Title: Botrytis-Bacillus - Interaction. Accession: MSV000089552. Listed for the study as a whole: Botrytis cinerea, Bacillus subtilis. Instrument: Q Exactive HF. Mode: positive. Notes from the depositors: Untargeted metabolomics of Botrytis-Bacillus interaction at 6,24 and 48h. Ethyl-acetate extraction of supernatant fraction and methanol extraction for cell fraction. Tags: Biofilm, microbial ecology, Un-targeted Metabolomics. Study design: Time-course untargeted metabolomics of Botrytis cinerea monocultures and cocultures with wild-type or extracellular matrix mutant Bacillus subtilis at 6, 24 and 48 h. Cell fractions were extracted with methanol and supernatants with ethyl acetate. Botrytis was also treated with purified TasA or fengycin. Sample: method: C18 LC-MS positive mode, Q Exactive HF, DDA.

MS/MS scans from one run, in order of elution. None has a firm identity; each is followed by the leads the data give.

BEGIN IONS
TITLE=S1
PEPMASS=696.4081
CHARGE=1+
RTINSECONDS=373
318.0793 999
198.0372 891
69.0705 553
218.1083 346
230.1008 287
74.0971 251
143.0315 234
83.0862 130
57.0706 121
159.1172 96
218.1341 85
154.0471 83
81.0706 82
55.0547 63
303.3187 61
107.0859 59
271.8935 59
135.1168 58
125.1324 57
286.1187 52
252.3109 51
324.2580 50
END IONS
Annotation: Low-mass fragments fit 159.1172 C12H15+, 135.1168 C10H15+, 125.1324 C9H17+, 107.0859 C8H11+, 83.0862 C6H11+, 74.0971 C4H12N+, 69.0705 C5H9+, 55.0547 C4H7+.

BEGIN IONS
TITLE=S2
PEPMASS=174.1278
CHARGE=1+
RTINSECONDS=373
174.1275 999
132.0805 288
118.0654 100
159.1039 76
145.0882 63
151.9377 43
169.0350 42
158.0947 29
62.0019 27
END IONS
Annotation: [M+H]+ of C12H15N; best candidate, uncertain: 2,2,4-Trimethyl-1,2-dihydroquinoline, CC1=CC(C)(C)Nc2ccccc21. Likely class: Quinolines and derivatives. (p = 0.65).
Peak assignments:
174.1275: precursor
159.1039: C11H13N+•
145.0882: C10H11N+•
132.0805: C9H10N+ (loss of C3H6)
118.0654: C8H8N+ (loss of C4H8)
62.0019: C4N+
Structure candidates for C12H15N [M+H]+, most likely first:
2,2,4-Trimethyl-1,2-dihydroquinoline, CC1=CC(C)(C)Nc2ccccc21 65%
something else 35%

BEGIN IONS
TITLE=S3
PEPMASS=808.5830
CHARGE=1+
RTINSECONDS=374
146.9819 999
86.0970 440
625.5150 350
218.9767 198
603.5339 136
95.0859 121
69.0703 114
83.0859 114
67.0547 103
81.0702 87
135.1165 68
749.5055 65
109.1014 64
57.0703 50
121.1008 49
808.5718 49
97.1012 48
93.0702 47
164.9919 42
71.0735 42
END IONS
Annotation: Ion C44H84NNaO8P+, likely [M+Na]+ of C44H84NO8P; structure open. (p = 0.81).
Peak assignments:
603.5339: C37H72NaO4+
164.9919: C2H7NaO5P+
146.9819: C2H5NaO4P+
135.1165: C10H15+
121.1008: C9H13+
109.1014: C8H13+
97.1012: C7H13+
95.0859: C7H11+
93.0702: C7H9+
86.0970: C5H12N+
83.0859: C6H11+
81.0702: C6H9+
69.0703: C5H9+
67.0547: C5H7+
57.0703: C4H9+

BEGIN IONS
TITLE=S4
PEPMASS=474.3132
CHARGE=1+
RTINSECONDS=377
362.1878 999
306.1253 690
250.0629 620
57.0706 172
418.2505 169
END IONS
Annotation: Ion formula probably C28H45NO3P+. Likely class: Benzene and substituted derivatives. (p = 0.72).
Peak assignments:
418.2505: C24H37NO3P+ (loss of C4H8)
306.1253: C16H21NO3P+
250.0629: C12H13NO3P+
57.0706: C4H9+
Structure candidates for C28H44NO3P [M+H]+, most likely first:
CC(C)(C)c1ccc(OP(N)(=O)Oc2ccc(C(C)(C)C)cc2C(C)(C)C)c(C(C)(C)C)c1 (in silico) 18%
something else 82%

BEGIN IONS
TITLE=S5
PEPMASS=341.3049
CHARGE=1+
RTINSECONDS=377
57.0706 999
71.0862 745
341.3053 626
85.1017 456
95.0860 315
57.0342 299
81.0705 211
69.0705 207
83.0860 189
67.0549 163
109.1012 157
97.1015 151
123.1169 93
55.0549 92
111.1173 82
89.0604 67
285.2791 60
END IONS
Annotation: Probably MG 18:0, C21H42O4, as [M+H-H2O]+. (p = 0.81).
Peak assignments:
341.3053: precursor
285.2791: C18H37O2+ (loss of C3H4O)
123.1169: C9H15+
111.1173: C8H15+
109.1012: C8H13+
97.1015: C7H13+
95.0860: C7H11+
85.1017: C6H13+
83.0860: C6H11+
81.0705: C6H9+
71.0862: C5H11+
69.0705: C5H9+
67.0549: C5H7+
57.0706: C4H9+
57.0342: C3H5O+
55.0549: C4H7+

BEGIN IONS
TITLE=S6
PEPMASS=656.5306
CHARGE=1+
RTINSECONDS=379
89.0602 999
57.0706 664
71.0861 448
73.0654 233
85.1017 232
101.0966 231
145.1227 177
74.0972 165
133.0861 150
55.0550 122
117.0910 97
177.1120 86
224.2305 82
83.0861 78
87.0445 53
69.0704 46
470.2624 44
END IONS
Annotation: Tentatively CCCCCCCCCCCCCCCCOCCOCCOCCOCCOCCOCCOCCOCCOCCO or a related isomer (C34H70O10, [M+NH4]+). (p = 0.69).
Peak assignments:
145.1227: C8H17O2+
117.0910: C6H13O2+
101.0966: C6H13O+
87.0445: C4H7O2+
85.1017: C6H13+
83.0861: C6H11+
73.0654: C4H9O+
71.0861: C5H11+
69.0704: C5H9+
57.0706: C4H9+
55.0550: C4H7+
Structure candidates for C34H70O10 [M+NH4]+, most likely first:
CCCCCCCCCCCCCCCCOCCOCCOCCOCCOCCOCCOCCOCCOCCO 69%
something else 31%

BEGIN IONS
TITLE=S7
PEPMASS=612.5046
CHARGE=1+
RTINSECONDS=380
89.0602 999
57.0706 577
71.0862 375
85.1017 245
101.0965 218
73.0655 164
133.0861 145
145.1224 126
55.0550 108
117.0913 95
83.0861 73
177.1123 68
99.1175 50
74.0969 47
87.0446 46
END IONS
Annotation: Tentatively CCCCCCCCCCCCOCCOCCOCCOCCOCCOCCOCCOCCOCCCC or a related isomer (C32H66O9, [M+NH4]+). (p = 0.66).
Peak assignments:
145.1224: C8H17O2+
117.0913: C6H13O2+
101.0965: C6H13O+
99.1175: C7H15+
87.0446: C4H7O2+
85.1017: C6H13+
83.0861: C6H11+
73.0655: C4H9O+
71.0862: C5H11+
57.0706: C4H9+
55.0550: C4H7+
Structure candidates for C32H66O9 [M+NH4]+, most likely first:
CCCCCCCCCCCCOCCOCCOCCOCCOCCOCCOCCOCCOCCCC 66%
CCCCCCCCCCCCCCCCOCCOCCOCCOCCOCCOCCOCCOCCO 4%
something else 30%

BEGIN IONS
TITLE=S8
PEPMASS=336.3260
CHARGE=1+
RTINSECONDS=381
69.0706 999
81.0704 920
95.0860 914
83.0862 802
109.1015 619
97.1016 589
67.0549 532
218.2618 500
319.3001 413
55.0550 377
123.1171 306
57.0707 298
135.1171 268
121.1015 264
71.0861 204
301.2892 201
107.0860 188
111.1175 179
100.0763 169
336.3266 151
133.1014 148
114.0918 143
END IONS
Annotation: Tentatively the lipid FA 22:2 amide (C22H41NO, [M+H]+). (p = 0.61).
Peak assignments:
336.3266: precursor
319.3001: C22H39O+ (loss of NH3)
301.2892: C22H37+ (loss of H2O + NH3)
135.1171: C10H15+
133.1014: C10H13+
123.1171: C9H15+
121.1015: C9H13+
114.0918: C6H12NO+
111.1175: C8H15+
109.1015: C8H13+
107.0860: C8H11+
100.0763: C5H10NO+
97.1016: C7H13+
95.0860: C7H11+
83.0862: C6H11+
81.0704: C6H9+
71.0861: C5H11+
69.0706: C5H9+
67.0549: C5H7+
57.0707: C4H9+
55.0550: C4H7+

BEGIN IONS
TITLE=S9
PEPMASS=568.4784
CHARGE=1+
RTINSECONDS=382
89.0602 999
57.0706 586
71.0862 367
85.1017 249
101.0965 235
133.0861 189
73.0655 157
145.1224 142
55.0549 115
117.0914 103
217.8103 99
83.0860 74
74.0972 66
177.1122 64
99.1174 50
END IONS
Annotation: Tentatively CCCCCCCCCCCCOCCOCCOCCOCCOCCOCCOCCOCCCC or a related isomer (C30H62O8, [M+NH4]+). Likely class: Organooxygen compounds. (p = 0.61).
Peak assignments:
145.1224: C8H17O2+
117.0914: C6H13O2+
101.0965: C6H13O+
99.1174: C7H15+
85.1017: C6H13+
83.0860: C6H11+
73.0655: C4H9O+
71.0862: C5H11+
57.0706: C4H9+
55.0549: C4H7+
Structure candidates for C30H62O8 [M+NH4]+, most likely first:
CCCCCCCCCCCCOCCOCCOCCOCCOCCOCCOCCOCCCC 61%
something else 39%

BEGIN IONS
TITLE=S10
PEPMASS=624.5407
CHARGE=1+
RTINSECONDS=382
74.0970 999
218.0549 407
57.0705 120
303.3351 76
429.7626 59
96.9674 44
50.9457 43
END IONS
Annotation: Low-mass fragments fit 74.0970 C4H12N+, 57.0705 C4H9+.

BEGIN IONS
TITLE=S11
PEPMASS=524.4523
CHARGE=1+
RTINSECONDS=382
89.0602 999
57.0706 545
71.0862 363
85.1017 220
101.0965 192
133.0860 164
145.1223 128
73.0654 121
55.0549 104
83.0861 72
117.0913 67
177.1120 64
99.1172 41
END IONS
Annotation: [M+NH4]+ of C28H58O7; probably CCCCCCCCCCCCOCCOCCOCCOCCOCCOCCOCCCC or a near isomer. (p = 0.70).
Peak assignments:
145.1223: C8H17O2+
117.0913: C6H13O2+
101.0965: C6H13O+
99.1172: C7H15+
85.1017: C6H13+
83.0861: C6H11+
73.0654: C4H9O+
71.0862: C5H11+
57.0706: C4H9+
55.0549: C4H7+
Structure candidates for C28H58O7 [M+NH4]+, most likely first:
CCCCCCCCCCCCOCCOCCOCCOCCOCCOCCOCCCC 70%
something else 30%

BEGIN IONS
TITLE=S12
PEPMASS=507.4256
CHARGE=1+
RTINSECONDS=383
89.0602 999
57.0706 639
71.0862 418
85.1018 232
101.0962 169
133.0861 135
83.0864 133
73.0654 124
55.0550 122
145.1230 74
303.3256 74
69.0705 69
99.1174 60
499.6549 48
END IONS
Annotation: Tentatively CCCCCCCCCCCCOCCOCCOCCOCCOCCOCCOCCCC or a related isomer (C28H58O7, [M+H]+). (p = 0.56).
Peak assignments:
145.1230: C8H17O2+
101.0962: C6H13O+
99.1174: C7H15+
85.1018: C6H13+
83.0864: C6H11+
73.0654: C4H9O+
71.0862: C5H11+
69.0705: C5H9+
57.0706: C4H9+
55.0550: C4H7+
Structure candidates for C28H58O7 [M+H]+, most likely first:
CCCCCCCCCCCCOCCOCCOCCOCCOCCOCCOCCCC 56%
CCCCCCCCCCCCCCCCOCCOCCOCCOCCOCCOCCO 15%
something else 29%

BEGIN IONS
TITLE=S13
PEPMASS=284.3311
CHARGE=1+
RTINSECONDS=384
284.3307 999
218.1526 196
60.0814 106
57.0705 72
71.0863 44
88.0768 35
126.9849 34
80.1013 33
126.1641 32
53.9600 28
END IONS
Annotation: The ion is C19H42N+.

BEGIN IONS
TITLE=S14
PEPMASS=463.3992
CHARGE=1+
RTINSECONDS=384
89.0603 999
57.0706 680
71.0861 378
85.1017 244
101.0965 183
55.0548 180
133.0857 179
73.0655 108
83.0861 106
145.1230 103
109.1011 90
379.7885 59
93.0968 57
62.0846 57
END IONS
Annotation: Tentatively CCCCCCCCCCCCOCCOCCOCCOCCOCCOCCCC or a related isomer (C26H54O6, [M+H]+). (p = 0.56).
Peak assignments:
145.1230: C8H17O2+
109.1011: C8H13+
101.0965: C6H13O+
85.1017: C6H13+
83.0861: C6H11+
73.0655: C4H9O+
71.0861: C5H11+
57.0706: C4H9+
55.0548: C4H7+
Structure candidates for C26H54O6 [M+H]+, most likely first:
CCCCCCCCCCCCOCCOCCOCCOCCOCCOCCCC 56%
2-[2-[2-[2-(2-hexadecoxyethoxy)ethoxy]ethoxy]ethoxy]ethanol, CCCCCCCCCCCCCCCCOCCOCCOCCOCCOCCO 15%
CCCCCCCCCCOCCOCCOCCOCCOCCOCCCCCC 4%
something else 25%

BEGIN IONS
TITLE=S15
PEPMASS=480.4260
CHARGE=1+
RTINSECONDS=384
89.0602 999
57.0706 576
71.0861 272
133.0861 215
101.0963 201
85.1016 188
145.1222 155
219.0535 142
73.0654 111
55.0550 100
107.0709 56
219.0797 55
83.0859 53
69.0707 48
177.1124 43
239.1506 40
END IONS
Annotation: Tentatively CCCCCCCCCCCCOCCOCCOCCOCCOCCOCCCC or a related isomer (C26H54O6, [M+NH4]+). (p = 0.67).
Peak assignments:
145.1222: C8H17O2+
107.0709: C4H11O3+
101.0963: C6H13O+
85.1016: C6H13+
83.0859: C6H11+
73.0654: C4H9O+
71.0861: C5H11+
69.0707: C5H9+
57.0706: C4H9+
55.0550: C4H7+
Structure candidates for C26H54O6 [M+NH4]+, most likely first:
CCCCCCCCCCCCOCCOCCOCCOCCOCCOCCCC 67%
something else 33%
